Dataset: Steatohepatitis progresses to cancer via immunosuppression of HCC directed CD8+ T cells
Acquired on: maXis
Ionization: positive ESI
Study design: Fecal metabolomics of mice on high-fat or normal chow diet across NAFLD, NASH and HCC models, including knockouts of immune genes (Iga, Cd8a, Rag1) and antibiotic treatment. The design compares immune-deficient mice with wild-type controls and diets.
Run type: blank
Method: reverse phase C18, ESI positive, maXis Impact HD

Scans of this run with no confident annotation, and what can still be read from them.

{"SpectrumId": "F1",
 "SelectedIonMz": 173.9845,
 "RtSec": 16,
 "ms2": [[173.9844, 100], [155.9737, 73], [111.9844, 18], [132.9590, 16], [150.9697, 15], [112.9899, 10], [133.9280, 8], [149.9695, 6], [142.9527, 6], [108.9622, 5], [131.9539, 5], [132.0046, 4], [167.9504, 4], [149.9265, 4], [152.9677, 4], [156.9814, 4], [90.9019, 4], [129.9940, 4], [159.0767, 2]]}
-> Reads as inorganic or metal-containing ion. Confidence 0.80.

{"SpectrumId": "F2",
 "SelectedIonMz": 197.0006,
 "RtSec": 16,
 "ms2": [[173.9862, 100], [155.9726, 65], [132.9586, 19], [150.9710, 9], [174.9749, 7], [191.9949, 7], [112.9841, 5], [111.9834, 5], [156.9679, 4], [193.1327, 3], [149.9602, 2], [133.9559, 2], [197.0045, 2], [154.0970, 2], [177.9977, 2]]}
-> Reads as inorganic or metal-containing ion. Confidence 0.80.

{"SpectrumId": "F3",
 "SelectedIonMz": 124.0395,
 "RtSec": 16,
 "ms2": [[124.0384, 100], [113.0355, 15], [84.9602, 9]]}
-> The ion is C6H6NO2+. A better scan would help confirm this.
